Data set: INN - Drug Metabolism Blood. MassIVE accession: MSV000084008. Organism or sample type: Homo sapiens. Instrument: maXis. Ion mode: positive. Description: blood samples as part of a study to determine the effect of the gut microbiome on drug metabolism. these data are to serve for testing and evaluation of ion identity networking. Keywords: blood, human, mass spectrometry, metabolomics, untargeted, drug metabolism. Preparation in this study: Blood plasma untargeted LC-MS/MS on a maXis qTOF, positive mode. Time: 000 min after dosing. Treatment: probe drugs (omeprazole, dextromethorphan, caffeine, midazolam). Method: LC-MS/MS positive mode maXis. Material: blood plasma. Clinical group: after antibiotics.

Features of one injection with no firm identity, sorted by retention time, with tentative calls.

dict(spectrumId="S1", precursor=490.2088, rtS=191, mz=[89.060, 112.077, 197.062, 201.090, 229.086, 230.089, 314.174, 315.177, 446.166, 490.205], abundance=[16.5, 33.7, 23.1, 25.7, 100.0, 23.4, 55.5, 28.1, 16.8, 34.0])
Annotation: C25H32NO9+; most likely C25H31NO9 as [M+H]+. No structure assigned. This scan alone may not settle the call. Confidence 0.81.
Fragment ions: 490.205: C25H32NO9+ precursor; 314.174: C19H24NO3+; 229.086: C14H13O3+; 201.090: C13H13O2+; 112.077: C6H10NO+; 89.060: C4H9O2+
Candidates for C25H31NO9 [M+H]+, with the chance of each: COc1cc(C=CC=CC=CC(=O)N2CCCCC2)ccc1OC1OC(C(=O)O)C(O)C(O)C1O (in silico) (10%); not listed (90%)

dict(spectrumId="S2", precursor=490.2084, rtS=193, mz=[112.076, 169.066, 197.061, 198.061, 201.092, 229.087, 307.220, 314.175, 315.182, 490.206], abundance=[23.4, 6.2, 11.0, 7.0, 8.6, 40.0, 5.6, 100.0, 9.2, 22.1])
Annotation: C25H32NO9+; most likely C25H31NO9 as [M+H]+. No structure assigned. Class: Organooxygen compounds. Confidence 0.84.
Fragment ions: 490.206: C25H32NO9+ precursor; 314.175: C19H24NO3+; 229.087: C14H13O3+; 201.092: C13H13O2+; 198.061: C5H12NO7+; 197.061: C13H9O2+; 169.066: C12H9O+; 112.076: C6H10NO+
Candidates for C25H31NO9 [M+H]+, with the chance of each: COc1cc(C=CC=CC=CC(=O)N2CCCCC2)ccc1OC1OC(C(=O)O)C(O)C(O)C1O (in silico) (12%); not listed (88%)

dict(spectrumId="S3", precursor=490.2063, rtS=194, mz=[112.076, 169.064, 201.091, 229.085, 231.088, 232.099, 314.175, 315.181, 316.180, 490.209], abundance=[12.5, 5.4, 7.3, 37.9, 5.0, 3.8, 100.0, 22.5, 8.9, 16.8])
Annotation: C25H32NO9+; most likely C25H31NO9 as [M+H]+. No structure assigned. Confidence 0.82.
Fragment ions: 490.209: C25H32NO9+ precursor; 314.175: C19H24NO3+; 229.085: C14H13O3+; 201.091: C13H13O2+; 169.064: C12H9O+; 112.076: C6H10NO+
Candidates for C25H31NO9 [M+H]+, with the chance of each: COc1cc(C=CC=CC=CC(=O)N2CCCCC2)ccc1OC1OC(C(=O)O)C(O)C(O)C1O (in silico) (15%); not listed (85%)

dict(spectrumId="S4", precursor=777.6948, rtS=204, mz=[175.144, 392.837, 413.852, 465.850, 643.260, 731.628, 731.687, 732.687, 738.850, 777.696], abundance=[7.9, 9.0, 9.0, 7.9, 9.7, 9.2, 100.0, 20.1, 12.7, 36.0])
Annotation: Ion formula C47H94NaO6+; adduct and structure open. This scan alone may not settle the call. Confidence 0.90.
Fragment ions: 777.696: C47H94NaO6+ precursor; 731.687: C46H92NaO4+

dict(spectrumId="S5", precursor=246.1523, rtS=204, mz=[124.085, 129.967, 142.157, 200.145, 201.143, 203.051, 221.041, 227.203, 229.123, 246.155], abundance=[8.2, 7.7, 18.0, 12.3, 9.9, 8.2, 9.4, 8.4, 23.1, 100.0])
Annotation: Tentative formulas, best first: C12H24NO2S+ 0.67. If right, neutral C12H23NO2S, [M+H]+. Under C12H24NO2S+: main product ions: 229.123 C12H21O2S+, 200.145 C11H22NS+, 142.157 C9H20N+. Mass differences fit NH3 to 229.123, CH2O2 to 200.145.

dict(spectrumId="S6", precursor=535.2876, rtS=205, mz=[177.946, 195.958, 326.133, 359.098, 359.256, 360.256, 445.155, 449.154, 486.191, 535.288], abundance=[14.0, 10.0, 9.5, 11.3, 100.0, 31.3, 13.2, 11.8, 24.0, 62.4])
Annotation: Tentative composition C27H44NaO9+. This scan alone may not settle the call.

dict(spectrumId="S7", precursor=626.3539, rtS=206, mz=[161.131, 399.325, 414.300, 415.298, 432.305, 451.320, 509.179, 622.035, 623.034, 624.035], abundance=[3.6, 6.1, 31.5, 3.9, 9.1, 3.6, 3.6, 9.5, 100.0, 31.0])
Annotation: C32H52NO11+; most likely C32H51NO11 as [M+H]+. No structure assigned. Some main peaks are unassigned, so the spectrum may be mixed.

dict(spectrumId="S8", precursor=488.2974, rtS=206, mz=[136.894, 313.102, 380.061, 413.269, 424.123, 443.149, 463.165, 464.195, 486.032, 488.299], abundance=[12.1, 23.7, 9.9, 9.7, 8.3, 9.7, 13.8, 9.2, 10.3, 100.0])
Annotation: Tentative composition C26H43NNaO6+. This scan alone may not settle the call.

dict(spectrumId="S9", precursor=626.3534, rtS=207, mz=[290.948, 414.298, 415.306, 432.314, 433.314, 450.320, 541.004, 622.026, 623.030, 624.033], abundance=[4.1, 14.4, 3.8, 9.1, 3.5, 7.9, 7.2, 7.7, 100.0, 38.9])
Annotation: C32H52NO11+; most likely C32H51NO11 as [M+H]+. No structure assigned. Some main peaks are unassigned, so the spectrum may be mixed.

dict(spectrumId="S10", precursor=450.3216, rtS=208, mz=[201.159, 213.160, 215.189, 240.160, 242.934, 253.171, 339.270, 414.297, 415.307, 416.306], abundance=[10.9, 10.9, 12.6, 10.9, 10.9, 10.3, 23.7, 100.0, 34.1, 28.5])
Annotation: C26H44NO5+; most likely C26H43NO5 as [M+H]+. No structure assigned. Class: Steroids and steroid derivatives. Confidence 0.90.
Fragment ions: 414.297: C26H40NO3+; 339.270: C24H35O+; 240.160: C13H22NO3+
Candidates for C26H43NO5 [M+H]+, with the chance of each: glycodeoxycholic acid, CC(CCC(=O)NCC(=O)O)C1CCC2C3CCC4CC(O)CCC4(C)C3CC(O)C12C (30%); Glycohyodeoxycholic acid, CC(CCC(=O)NCC(=O)O)C1CCC2C3CC(O)C4CC(O)CCC4(C)C3CCC12C (5%); not listed (65%)

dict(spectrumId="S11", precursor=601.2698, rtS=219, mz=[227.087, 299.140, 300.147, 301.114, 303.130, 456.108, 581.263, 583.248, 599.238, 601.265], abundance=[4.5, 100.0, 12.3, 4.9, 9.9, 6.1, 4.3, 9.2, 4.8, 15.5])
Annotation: Tentative composition C33H37N4O7+. This scan alone may not settle the call. Confidence 0.69.
Fragment ions: 601.265: C33H37N4O7+ precursor; 583.248: C33H35N4O6+; 456.108: C26H18NO7+

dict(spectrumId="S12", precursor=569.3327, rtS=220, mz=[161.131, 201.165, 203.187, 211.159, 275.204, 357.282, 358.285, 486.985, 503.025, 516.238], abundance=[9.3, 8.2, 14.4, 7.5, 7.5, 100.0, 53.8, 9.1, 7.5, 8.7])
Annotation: C30H49O10+; most likely C30H48O10 as [M+H]+. No structure assigned. This scan alone may not settle the call. Confidence 0.77.
Fragment ions: 357.282: C24H37O2+; 201.165: C15H21+; 161.131: C12H17+

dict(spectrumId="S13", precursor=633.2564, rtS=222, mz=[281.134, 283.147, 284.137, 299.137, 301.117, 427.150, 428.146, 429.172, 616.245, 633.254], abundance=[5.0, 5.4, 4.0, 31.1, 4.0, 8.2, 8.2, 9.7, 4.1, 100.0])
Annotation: Tentative composition C33H37N4O9+. The call may need more than this one scan. Confidence 0.55.
Fragment ions: 633.254: C33H37N4O9+ precursor; 301.117: C16H17N2O4+; 284.137: C16H18N3O2+

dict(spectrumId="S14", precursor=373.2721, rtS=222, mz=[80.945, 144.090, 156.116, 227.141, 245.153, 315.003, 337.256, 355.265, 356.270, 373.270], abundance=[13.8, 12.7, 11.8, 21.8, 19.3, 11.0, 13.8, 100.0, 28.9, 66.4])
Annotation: C24H37O3+; most likely C24H36O3 as [M+H]+. No structure assigned. Confidence 0.71.
Fragment ions: 373.270: C24H37O3+ precursor; 355.265: C24H35O2+; 245.153: C16H21O2+; 227.141: C16H19O+

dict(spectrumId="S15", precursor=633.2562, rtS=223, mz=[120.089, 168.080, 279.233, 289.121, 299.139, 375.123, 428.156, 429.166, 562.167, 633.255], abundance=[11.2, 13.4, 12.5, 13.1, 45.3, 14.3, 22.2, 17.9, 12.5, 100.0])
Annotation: Tentative composition C33H37N4O9+. The call may need more than this one scan. Confidence 0.54.
Fragment ions: 633.255: C33H37N4O9+ precursor; 375.123: C23H19O5+; 168.080: C12H10N+

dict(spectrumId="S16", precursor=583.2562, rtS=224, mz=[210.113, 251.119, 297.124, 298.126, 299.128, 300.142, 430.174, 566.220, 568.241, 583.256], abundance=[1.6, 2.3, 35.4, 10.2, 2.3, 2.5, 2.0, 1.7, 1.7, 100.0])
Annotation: Tentative composition C33H35N4O6+. Confidence 0.55.
Fragment ions: 583.256: C33H35N4O6+ precursor; 300.142: C14H22NO6+; 251.119: C16H15N2O+; 210.113: C11H16NO3+

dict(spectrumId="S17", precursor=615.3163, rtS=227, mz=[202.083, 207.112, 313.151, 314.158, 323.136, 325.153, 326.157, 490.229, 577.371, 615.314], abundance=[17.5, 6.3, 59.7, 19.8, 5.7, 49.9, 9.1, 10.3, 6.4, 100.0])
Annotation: Tentative composition C33H44N4NaO6+. Confidence 0.66.
Candidates for C33H44N4O6 [M+Na]+, with the chance of each: Urobilinogen, CCC1=C(C)C(Cc2[nH]c(Cc3[nH]c(CC4NC(=O)C(C)=C4CC)c(C)c3CCC(=O)O)c(CCC(=O)O)c2C)NC1=O (34%); not listed (66%)

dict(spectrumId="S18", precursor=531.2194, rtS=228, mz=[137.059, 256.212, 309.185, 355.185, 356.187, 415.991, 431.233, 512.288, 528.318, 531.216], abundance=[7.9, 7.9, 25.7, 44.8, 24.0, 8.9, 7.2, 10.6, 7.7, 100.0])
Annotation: Ion formula C26H36NaO10+; adduct and structure open. This scan alone may not settle the call. Confidence 0.95.
Fragment ions: 531.216: C26H36NaO10+ precursor; 355.185: C20H28NaO4+; 309.185: C21H25O2+; 137.059: C8H9O2+

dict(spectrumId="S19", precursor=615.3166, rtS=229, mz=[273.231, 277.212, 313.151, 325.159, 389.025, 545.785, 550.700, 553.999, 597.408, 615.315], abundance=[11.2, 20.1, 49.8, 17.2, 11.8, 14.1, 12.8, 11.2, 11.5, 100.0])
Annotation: Tentative composition C33H44N4NaO6+. This scan alone may not settle the call.

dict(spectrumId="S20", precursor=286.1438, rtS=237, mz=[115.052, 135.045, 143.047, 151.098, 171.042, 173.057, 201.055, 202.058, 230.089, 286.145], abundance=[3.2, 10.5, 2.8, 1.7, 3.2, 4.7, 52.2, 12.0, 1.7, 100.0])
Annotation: Ion formula C17H20NO3+; adduct and structure open. Class: Benzodioxoles. This scan alone may not settle the call. Confidence 0.92.
Fragment ions: 286.145: C17H20NO3+ precursor; 201.055: C12H9O3+; 171.042: C11H7O2+; 143.047: C10H7O+; 135.045: C8H7O2+; 115.052: C9H7+

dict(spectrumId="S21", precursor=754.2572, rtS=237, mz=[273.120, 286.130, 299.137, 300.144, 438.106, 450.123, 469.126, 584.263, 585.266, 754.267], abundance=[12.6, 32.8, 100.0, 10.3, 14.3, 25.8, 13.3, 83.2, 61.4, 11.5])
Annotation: Tentative formulas, best first: C34H44NO18+ 0.25.

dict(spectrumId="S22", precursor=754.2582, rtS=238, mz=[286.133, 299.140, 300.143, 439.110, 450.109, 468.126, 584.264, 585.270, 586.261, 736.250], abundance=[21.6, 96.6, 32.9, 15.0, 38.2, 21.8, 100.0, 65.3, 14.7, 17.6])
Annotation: Tentative formulas, best first: C34H44NO18+ 0.53. Under C34H44NO18+: fragments: 736.250 C34H42NO17+, 586.261 C31H40NO10+, 585.270 C32H41O10+, 468.126 C24H22NO9+, 450.109 C13H24NO16+, 299.140 C22H19O+. Mass differences fit H2O to 736.250.

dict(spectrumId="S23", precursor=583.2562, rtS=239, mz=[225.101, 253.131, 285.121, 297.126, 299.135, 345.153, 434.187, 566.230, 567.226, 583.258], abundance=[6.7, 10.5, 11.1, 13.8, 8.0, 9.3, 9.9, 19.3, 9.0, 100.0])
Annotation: Tentative composition C33H35N4O6+. This scan alone may not settle the call. Confidence 0.78.
Fragment ions: 583.258: C33H35N4O6+ precursor; 567.226: C32H31N4O6+; 566.230: C33H32N3O6+; 434.187: C28H24N3O2+; 345.153: C17H21N4O4+; 297.126: C22H17O+; 225.101: C14H13N2O+

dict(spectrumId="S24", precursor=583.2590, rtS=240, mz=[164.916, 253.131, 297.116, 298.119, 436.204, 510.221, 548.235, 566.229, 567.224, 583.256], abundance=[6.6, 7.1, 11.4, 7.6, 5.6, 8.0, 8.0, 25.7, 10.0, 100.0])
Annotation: Tentative composition C33H35N4O6+. This scan alone may not settle the call. Confidence 0.73.
Fragment ions: 583.256: C33H35N4O6+ precursor; 567.224: C32H31N4O6+; 566.229: C33H32N3O6+; 510.221: C32H32NO5+; 436.204: C28H26N3O2+

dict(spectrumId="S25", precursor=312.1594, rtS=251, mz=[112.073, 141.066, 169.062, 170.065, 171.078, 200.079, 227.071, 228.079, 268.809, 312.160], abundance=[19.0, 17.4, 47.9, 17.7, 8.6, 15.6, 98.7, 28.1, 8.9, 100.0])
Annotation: Tentatively Piperettine, O=C(C=CC=CC=Cc1ccc2c(c1)OCO2)N1CCCCC1 (C19H21NO3, [M+H]+). This scan alone may not settle the call. Confidence 0.62.
Fragment ions: 312.160: C19H22NO3+ precursor; 228.079: C17H10N+; 227.071: C14H11O3+; 171.078: C12H11O+; 112.073: C6H10NO+
Candidates for C19H21NO3 [M+H]+, with the chance of each: Piperettine, O=C(C=CC=CC=Cc1ccc2c(c1)OCO2)N1CCCCC1 (62%); not listed (38%)

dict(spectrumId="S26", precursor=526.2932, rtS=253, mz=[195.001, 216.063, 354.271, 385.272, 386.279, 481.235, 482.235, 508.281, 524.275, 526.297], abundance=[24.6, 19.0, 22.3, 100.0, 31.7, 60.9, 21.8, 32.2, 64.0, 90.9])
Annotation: Probably LPE 22:6, C27H44NO7P, as [M+H]+. Confidence 0.74.
Fragment ions: 526.297: C27H45NO7P+ precursor; 508.281: C27H43NO6P+; 481.235: C25H38O7P+; 386.279: C21H41NO3P+; 385.272: C25H37O3+

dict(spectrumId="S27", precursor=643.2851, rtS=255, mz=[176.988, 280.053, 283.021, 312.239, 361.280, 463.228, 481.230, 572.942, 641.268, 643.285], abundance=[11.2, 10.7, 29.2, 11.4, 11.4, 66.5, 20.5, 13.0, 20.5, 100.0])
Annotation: Mass differences fit C6H10O5 to 481.230.

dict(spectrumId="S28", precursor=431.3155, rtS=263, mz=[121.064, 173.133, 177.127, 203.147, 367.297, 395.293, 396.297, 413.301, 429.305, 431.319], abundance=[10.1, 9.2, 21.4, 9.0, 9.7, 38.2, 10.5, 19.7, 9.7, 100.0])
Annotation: Tentative composition C27H43O4+.

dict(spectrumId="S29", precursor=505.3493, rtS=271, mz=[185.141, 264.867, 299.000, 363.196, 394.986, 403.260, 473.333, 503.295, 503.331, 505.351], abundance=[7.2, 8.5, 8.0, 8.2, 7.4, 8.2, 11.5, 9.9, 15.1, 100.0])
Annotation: Tentative composition C28H50NaO6+. This scan alone may not settle the call.

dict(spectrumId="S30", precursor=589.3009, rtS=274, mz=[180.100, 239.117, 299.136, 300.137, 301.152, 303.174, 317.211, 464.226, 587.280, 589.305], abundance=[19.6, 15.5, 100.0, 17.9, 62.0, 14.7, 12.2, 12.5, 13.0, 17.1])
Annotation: Tentative composition C33H41N4O6+. The call may need more than this one scan. Confidence 0.64.
Fragment ions: 589.305: C33H41N4O6+ precursor; 464.226: C31H30NO3+; 317.211: C20H29O3+; 303.174: C22H23O+; 239.117: C15H15N2O+; 180.100: C10H14NO2+
Candidates for C33H40N4O6 [M+H]+, with the chance of each: CCC1=C(C)C(=Cc2[nH]c(Cc3[nH]c(C=C4NC(=O)C(C)=C4CC)c(C)c3CCC(=O)O)c(CCC(=O)O)c2C)NC1=O (20%); CCC1=C(C)C(=O)N=C1Cc1[nH]c(Cc2[nH]c(CC3=NC(=O)C(C)=C3CC)c(C)c2CCC(=O)O)c(CCC(=O)O)c1C (5%); not listed (75%)
